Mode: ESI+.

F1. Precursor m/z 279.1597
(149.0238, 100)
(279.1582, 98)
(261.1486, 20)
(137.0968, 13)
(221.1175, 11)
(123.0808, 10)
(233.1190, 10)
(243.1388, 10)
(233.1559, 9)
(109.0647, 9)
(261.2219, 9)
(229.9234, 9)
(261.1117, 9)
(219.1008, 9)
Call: C16H23O4+; most likely C16H22O4 as [M+H]+. No structure assigned. Likely class: Benzene and substituted derivatives. Confidence 1.00. Retention 1.9 min.
Possible structures for C16H22O4 [M+H]+ (probability): 0.16 Dibutyl phthalate, CCCCOC(=O)c1ccccc1C(=O)OCCCC; 0.07 Dibutyl terephthalate, CCCCOC(=O)c1ccc(C(=O)OCCCC)cc1; 0.05 Mono(2-ethylhexyl) terephthalate, CCCCC(CC)COC(=O)c1ccc(C(=O)O)cc1; 0.05 Octyl hydrogen phthalate, CCCCCCCCOC(=O)c1ccccc1C(=O)O; 0.04 Diisobutyl phthalate, CC(C)COC(=O)c1ccccc1C(=O)OCC(C)C; 0.63 other
Annotated peaks: 109.0647: C7H9O+; 123.0808: C8H11O+; 137.0968: C9H13O+; 149.0238: C8H5O3+; 221.1175: C13H17O3+ (C3H6O lost); 243.1388: C16H19O2+ (2 H2O lost); 261.1486: C16H21O3+ (H2O lost); 279.1582: C16H23O4+ precursor

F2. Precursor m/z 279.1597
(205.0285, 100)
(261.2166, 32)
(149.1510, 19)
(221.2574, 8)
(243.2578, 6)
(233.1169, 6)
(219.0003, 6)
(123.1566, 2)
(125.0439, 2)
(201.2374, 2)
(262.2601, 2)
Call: Ion formula C16H23O4+; adduct and structure open. A better scan would help confirm this. Much of the strong signal is not assigned to this ion. Retention 1.9 min.

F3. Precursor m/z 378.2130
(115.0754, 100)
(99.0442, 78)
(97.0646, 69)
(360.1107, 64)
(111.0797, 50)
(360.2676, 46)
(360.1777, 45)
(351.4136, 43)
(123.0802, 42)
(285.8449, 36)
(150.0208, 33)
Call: Tentative composition C17H32NO8+. A better scan would help confirm this. Confidence 0.72. Retention 2.0 min.
Annotated peaks: 97.0646: C6H9O+; 99.0442: C5H7O2+; 115.0754: C6H11O2+; 123.0802: C8H11O+; 360.1777: C17H28O8+•

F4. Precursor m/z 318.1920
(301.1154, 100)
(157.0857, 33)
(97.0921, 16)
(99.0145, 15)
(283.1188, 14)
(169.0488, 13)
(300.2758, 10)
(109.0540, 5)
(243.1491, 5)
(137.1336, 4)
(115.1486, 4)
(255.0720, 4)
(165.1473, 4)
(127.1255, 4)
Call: Ion formula C15H28NO6+; adduct and structure open. A better scan would help confirm this. Much of the strong signal is not assigned to this ion. Retention 2.0 min.

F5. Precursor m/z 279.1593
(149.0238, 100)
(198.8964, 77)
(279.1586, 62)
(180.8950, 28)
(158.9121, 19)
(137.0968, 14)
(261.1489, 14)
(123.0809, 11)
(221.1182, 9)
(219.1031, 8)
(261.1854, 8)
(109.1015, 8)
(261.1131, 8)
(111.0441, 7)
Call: C16H23O4+; most likely C16H22O4 as [M+H]+. No structure assigned. Likely class: Benzene and substituted derivatives. Confidence 0.71. Retention 2.1 min.
Annotated peaks: 109.1015: C8H13+; 111.0441: C6H7O2+; 123.0809: C8H11O+; 137.0968: C9H13O+; 149.0238: C8H5O3+; 219.1031: C13H15O3+ (C3H8O lost); 221.1182: C13H17O3+ (C3H6O lost); 261.1489: C16H21O3+ (H2O lost); 279.1586: C16H23O4+ precursor

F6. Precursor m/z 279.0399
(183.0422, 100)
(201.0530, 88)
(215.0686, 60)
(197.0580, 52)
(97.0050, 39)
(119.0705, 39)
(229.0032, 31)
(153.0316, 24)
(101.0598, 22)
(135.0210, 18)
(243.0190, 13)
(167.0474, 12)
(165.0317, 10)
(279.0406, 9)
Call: Neutral losses: 2 H2O to 243.0190. Formula candidates: C6H17O8P2+, score 0.78; C11H13NaO5P+, score 0.08. If right, neutral C6H16O8P2, [M+H]+. Assuming C6H17O8P2+: main product ions: 243.0190 C6H13O6P2+, 229.0032 C5H11O6P2+, 197.0580 C6H14O5P+, 183.0422 C5H12O5P+, 167.0474 C5H12O4P+, 165.0317 C5H10O4P+, 153.0316 C4H10O4P+, 135.0210 C4H8O3P+, 119.0705 C5H11O3+, 101.0598 C5H9O2+, 97.0050 CH6O3P+. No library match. Retention 2.2 min.

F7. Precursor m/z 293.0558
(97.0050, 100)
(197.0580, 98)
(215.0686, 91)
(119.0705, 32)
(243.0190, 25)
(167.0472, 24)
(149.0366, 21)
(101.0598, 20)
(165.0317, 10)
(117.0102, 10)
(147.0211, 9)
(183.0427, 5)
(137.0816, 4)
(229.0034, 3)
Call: By mass alone: 119.0705 C5H11O3+, 101.0598 C5H9O2+. Formula candidates: C7H19O8P2+, score 0.13. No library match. Retention 2.3 min.

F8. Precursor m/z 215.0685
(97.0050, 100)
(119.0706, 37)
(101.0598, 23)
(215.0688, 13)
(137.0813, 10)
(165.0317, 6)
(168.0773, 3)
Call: Tentative composition C6H16O6P+. Likely class: Organic phosphonic acids and derivatives. Confidence 0.68. Retention 2.3 min.
Annotated peaks: 97.0050: CH6O3P+; 101.0598: C5H9O2+; 119.0706: C5H11O3+ (CH5O3P lost); 165.0317: C5H10O4P+ (CH6O2 lost); 215.0688: C6H16O6P+ precursor

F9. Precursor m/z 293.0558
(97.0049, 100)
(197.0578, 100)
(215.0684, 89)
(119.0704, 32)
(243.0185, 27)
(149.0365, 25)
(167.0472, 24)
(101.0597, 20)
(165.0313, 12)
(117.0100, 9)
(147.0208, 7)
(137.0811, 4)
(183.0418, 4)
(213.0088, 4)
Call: By mass alone: 119.0704 C5H11O3+, 101.0597 C5H9O2+. Formula candidates: C7H19O8P2+, score 0.28. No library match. Retention 2.4 min.

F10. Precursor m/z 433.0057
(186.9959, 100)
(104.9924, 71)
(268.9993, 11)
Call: Probably not a sample metabolite as such: salt cluster ion, C10H15O10Na6+. Confidence 0.87. Retention 2.5 min.

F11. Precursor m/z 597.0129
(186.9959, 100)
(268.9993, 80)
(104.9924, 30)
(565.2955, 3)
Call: Probably not a sample metabolite as such: salt cluster ion, C14H21O14Na8+. Confidence 0.94. Retention 2.5 min.

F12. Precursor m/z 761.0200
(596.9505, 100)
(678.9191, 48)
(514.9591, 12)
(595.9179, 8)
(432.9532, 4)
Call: Probably not a sample metabolite as such: salt cluster ion, C18H27O18Na10+. A better scan would help confirm this. Confidence 0.84. Retention 2.6 min.

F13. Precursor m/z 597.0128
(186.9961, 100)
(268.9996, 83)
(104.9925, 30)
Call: Probably not a sample metabolite as such: salt cluster ion, C14H21O14Na8+. Confidence 0.94. Retention 2.7 min.

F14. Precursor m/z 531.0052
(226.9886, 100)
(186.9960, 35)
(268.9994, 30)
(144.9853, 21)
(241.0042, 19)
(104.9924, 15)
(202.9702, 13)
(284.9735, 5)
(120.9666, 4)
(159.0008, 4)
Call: Reads as inorganic or metal-containing ion. A better scan would help confirm this. Confidence 0.60. Retention 2.7 min.

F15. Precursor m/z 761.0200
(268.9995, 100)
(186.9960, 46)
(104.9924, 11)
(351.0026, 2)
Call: Probably not a sample metabolite as such: salt cluster ion, C18H27O18Na10+. Confidence 0.85. Retention 2.8 min.

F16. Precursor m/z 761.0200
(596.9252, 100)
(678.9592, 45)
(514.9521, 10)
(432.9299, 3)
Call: Probably not a sample metabolite as such: salt cluster ion, C18H27O18Na10+. A better scan would help confirm this. Confidence 0.83. Retention 2.8 min.

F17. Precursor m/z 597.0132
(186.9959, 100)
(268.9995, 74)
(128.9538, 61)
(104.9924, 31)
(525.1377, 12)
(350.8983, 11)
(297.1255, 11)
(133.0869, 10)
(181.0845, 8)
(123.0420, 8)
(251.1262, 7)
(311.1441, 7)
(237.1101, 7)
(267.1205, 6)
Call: Probably not a sample metabolite as such: salt cluster ion, C14H21O14Na8+. A better scan would help confirm this. Confidence 0.92. Retention 2.9 min.

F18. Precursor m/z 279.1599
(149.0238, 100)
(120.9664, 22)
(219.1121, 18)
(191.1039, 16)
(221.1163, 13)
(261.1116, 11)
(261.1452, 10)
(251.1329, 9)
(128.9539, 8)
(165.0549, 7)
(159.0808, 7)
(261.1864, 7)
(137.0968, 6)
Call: C16H23O4+; most likely C16H22O4 as [M+H]+. No structure assigned. Likely class: Benzene and substituted derivatives. Confidence 0.87. Retention 2.9 min.
Possible structures for C16H22O4 [M+H]+ (probability): 0.33 Dibutyl phthalate, CCCCOC(=O)c1ccccc1C(=O)OCCCC; 0.04 Diisobutyl phthalate, CC(C)COC(=O)c1ccccc1C(=O)OCC(C)C; 0.04 Octyl hydrogen phthalate, CCCCCCCCOC(=O)c1ccccc1C(=O)O; 0.59 other
Annotated peaks: 137.0968: C9H13O+; 149.0238: C8H5O3+; 159.0808: C11H11O+; 165.0549: C9H9O3+

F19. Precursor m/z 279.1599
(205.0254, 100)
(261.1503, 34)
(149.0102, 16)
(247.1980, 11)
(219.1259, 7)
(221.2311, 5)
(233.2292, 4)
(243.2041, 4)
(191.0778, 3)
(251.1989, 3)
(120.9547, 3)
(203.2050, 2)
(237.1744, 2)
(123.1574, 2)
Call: Ion formula C16H23O4+; adduct and structure open. A better scan would help confirm this. Much of the strong signal is not assigned to this ion. Retention 2.9 min.

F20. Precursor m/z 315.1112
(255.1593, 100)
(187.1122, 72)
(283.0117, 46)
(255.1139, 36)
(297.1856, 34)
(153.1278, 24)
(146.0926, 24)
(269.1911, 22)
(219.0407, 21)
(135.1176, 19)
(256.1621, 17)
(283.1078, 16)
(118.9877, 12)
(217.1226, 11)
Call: By mass alone: 153.1278 C10H17O+, 146.0926 C5H12N3O2+, 135.1176 C10H15+. No formula scored well. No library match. Retention 3.0 min.

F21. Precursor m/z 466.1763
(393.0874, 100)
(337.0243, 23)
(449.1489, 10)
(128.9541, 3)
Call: No formula scored well. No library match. Retention 3.0 min.

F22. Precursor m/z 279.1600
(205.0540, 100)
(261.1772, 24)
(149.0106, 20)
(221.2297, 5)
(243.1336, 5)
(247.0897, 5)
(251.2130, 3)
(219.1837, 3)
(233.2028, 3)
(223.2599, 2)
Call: Tentative composition C16H23O4+. A better scan would help confirm this. Much of the strong signal is not assigned to this ion. Retention 3.1 min.

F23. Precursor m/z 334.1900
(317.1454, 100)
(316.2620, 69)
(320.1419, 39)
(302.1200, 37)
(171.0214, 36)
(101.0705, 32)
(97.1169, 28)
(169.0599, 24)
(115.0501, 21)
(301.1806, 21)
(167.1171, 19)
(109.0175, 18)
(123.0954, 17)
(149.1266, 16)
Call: By mass alone: 115.0501 C4H7N2O2+. No formula scored well. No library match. Retention 3.2 min.

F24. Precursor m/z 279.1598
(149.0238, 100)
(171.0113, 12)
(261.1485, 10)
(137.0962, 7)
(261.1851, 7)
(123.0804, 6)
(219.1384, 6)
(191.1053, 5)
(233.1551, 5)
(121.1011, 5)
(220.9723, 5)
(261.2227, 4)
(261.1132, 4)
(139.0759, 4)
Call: C16H23O4+; most likely C16H22O4 as [M+H]+. No structure assigned. Likely class: Benzene and substituted derivatives. Confidence 1.00. Retention 3.2 min.
Possible structures for C16H22O4 [M+H]+ (probability): 0.16 Dibutyl phthalate, CCCCOC(=O)c1ccccc1C(=O)OCCCC; 0.12 MEHP, CCCCC(CC)COC(=O)c1ccccc1C(=O)O; 0.11 Octyl hydrogen phthalate, CCCCCCCCOC(=O)c1ccccc1C(=O)O; 0.09 Diisobutyl phthalate, CC(C)COC(=O)c1ccccc1C(=O)OCC(C)C; 0.52 other
Annotated peaks: 121.1011: C9H13+; 123.0804: C8H11O+; 137.0962: C9H13O+; 139.0759: C8H11O2+; 149.0238: C8H5O3+; 219.1384: C14H19O2+ (C2H4O2 lost); 233.1551: C15H21O2+ (CH2O2 lost); 261.1485: C16H21O3+ (H2O lost)

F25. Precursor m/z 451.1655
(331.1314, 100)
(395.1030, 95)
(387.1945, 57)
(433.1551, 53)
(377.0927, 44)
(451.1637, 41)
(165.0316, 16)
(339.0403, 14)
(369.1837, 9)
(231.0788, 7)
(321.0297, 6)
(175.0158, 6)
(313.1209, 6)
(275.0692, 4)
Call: Neutral losses: H2O to 433.1551, C4H8 to 395.1030. Formula candidates: C19H33O8P2+, score 0.77; C24H29NaO5P+, score 0.10. If right, neutral C19H32O8P2, [M+H]+. Assuming C19H33O8P2+: fragments: 433.1551 C19H31O7P2+, 395.1030 C15H25O8P2+, 377.0927 C15H23O7P2+, 369.1837 C19H30O5P+, 339.0403 C11H17O8P2+, 321.0297 C11H15O7P2+, 313.1209 C15H22O5P+, 231.0788 C10H16O4P+, 175.0158 C6H8O4P+, 165.0316 C5H10O4P+. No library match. Retention 3.3 min.

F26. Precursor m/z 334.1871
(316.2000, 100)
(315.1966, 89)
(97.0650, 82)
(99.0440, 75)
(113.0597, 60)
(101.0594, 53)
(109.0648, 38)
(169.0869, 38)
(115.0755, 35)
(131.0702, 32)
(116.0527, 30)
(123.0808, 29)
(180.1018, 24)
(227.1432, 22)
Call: Ion formula C15H28NO7+; adduct and structure open. A better scan would help confirm this. Confidence 0.93. Retention 3.4 min.
Annotated peaks: 97.0650: C6H9O+; 99.0440: C5H7O2+; 101.0594: C5H9O2+; 109.0648: C7H9O+; 113.0597: C6H9O2+; 115.0755: C6H11O2+; 123.0808: C8H11O+; 131.0702: C6H11O3+; 169.0869: C9H13O3+; 180.1018: C10H14NO2+

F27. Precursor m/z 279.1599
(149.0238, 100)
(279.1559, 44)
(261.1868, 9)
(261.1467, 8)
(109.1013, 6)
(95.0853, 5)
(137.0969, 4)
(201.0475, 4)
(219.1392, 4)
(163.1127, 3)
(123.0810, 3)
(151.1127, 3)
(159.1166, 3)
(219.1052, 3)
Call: C16H23O4+; most likely C16H22O4 as [M+H]+. No structure assigned. Likely class: Benzene and substituted derivatives. Confidence 0.94. Retention 3.4 min.
Possible structures for C16H22O4 [M+H]+ (probability): 0.30 Dibutyl phthalate, CCCCOC(=O)c1ccccc1C(=O)OCCCC; 0.07 Diisobutyl phthalate, CC(C)COC(=O)c1ccccc1C(=O)OCC(C)C; 0.05 MEHP, CCCCC(CC)COC(=O)c1ccccc1C(=O)O; 0.58 other
Annotated peaks: 95.0853: C7H11+; 109.1013: C8H13+; 149.0238: C8H5O3+

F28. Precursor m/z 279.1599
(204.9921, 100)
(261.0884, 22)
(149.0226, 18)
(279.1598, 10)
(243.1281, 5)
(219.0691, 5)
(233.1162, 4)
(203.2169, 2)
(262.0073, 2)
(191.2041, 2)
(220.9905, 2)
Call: Ion formula C16H23O4+; adduct and structure open. A better scan would help confirm this. Much of the strong signal is not assigned to this ion. Retention 3.4 min.

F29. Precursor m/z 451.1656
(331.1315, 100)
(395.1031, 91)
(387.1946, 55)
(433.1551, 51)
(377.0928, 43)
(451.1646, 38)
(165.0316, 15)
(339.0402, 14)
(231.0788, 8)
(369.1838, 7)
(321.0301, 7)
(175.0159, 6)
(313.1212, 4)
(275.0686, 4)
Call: Neutral losses: H2O to 433.1551, C4H8 to 395.1031. Formula candidates: C19H33O8P2+, score 0.74; C24H29NaO5P+, score 0.10. If right, neutral C19H32O8P2, [M+H]+. Assuming C19H33O8P2+: peaks explained: 433.1551 C19H31O7P2+, 395.1031 C15H25O8P2+, 377.0928 C15H23O7P2+, 369.1838 C19H30O5P+, 339.0402 C11H17O8P2+, 321.0301 C11H15O7P2+, 313.1212 C15H22O5P+, 231.0788 C10H16O4P+, 175.0159 C6H8O4P+, 165.0316 C5H10O4P+. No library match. Retention 3.5 min.

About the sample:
Source: Homo sapiens
Instrument: LTQ Velos ETD
Run details: material: cerebrospinal fluid; clinical group: reference population, no known metabolic disease; method: LC-MS/MS lipidomics, positive mode
Dataset: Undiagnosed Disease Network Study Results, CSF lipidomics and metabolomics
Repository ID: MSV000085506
